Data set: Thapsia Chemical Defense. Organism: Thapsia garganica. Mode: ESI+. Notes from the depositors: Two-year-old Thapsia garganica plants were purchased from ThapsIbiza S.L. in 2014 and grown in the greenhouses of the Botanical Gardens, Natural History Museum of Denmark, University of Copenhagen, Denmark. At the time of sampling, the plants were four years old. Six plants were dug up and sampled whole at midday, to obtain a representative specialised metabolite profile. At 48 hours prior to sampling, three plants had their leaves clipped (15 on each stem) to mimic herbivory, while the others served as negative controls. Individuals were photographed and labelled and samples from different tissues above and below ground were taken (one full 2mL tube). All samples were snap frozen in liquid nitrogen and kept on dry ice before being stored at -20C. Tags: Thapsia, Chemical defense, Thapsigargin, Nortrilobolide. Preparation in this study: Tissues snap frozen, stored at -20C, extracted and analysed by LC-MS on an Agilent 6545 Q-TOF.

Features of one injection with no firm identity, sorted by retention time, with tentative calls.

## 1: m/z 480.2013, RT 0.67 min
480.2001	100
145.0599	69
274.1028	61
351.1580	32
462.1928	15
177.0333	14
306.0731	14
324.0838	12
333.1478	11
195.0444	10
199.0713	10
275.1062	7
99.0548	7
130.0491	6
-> Losses from the precursor: C5H7NO3 to 351.1580. Low-mass fragments fit 145.0599 C5H9N2O3+, 130.0491 C5H8NO3+, 99.0548 C4H7N2O+.

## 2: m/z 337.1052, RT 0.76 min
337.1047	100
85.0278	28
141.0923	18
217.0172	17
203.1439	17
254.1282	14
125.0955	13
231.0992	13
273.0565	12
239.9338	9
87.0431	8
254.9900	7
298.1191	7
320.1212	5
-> Low-mass fragments fit 87.0431 C4H7O2+, 85.0278 C4H5O2+.

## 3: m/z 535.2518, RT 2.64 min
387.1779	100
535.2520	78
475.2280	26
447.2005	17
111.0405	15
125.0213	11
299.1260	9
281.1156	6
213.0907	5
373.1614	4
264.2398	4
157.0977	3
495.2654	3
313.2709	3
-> Ion formula probably C26H40NaO10+.
Peaks:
- 111.0405 C4H8NaO2+
- 125.0213 C4H6NaO3+
- 213.0907 C14H13O2+
- 299.1260 C16H20NaO4+
- 373.1614 C19H26NaO6+ loss of C7H14O4
- 387.1779 C20H28NaO6+ loss of C6H12O4
- 447.2005 C24H31O8+ loss of C2H9NaO2
- 475.2280 C24H36NaO8+ loss of C2H4O2
- 535.2520 C26H40NaO10+ (precursor)

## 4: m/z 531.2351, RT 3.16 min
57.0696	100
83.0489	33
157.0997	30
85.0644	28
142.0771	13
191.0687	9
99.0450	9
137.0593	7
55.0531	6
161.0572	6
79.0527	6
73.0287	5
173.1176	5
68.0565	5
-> Ranked ion formulas (unconfirmed): C30H36NaO7+, score 0.22. Low-mass fragments fit 73.0287 C3H5O2+, 57.0696 C4H9+, 55.0531 C4H7+.

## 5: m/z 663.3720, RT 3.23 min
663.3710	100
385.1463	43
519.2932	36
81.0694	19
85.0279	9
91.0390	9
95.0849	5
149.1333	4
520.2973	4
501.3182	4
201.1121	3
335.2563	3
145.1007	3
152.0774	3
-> Ion formula probably C36H55O11+.
Peaks:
- 81.0694 C6H9+
- 85.0279 C4H5O2+
- 91.0390 C3H7O3+
- 95.0849 C7H11+
- 145.1007 C11H13+
- 201.1121 C10H17O4+
- 335.2563 C21H35O3+
- 385.1463 C18H25O9+
- 501.3182 C30H45O6+ loss of C6H10O5
- 519.2932 C29H43O8+ loss of C7H12O3
- 663.3710 C36H55O11+ (precursor)

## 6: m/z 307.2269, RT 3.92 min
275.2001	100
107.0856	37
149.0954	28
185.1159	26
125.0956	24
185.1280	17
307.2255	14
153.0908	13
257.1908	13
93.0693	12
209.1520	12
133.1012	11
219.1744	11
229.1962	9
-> A weak lead: FA 18:4;O methyl ester, C19H30O3, [M+H]+.
Peaks:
- 93.0693 C7H9+
- 107.0856 C8H11+
- 125.0956 C8H13O+ loss of C11H18O2
- 133.1012 C10H13+ loss of C9H18O3
- 149.0954 C10H13O+ loss of C9H18O2
- 153.0908 C9H13O2+ loss of C10H18O
- 185.1159 C10H17O3+ loss of C9H14
- 209.1520 C13H21O2+ loss of C6H10O
- 219.1744 C15H23O+ loss of C4H8O2
- 257.1908 C18H25O+ loss of CH6O2
- 275.2001 C18H27O2+ loss of CH4O
- 307.2255 C19H31O3+ (precursor)

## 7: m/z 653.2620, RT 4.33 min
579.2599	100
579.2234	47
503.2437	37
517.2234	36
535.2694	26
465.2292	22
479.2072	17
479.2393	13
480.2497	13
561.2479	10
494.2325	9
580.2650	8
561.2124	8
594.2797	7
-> Ranked ion formulas (unconfirmed): C35H41O12+, score 0.12. Losses from the precursor: C2H2O3 to 579.2599.

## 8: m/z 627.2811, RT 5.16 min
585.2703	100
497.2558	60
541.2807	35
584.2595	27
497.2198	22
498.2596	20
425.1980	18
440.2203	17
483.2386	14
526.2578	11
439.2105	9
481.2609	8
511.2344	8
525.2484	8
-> Losses from the precursor: C2H2O to 585.2703, C3H2O3 to 541.2807.
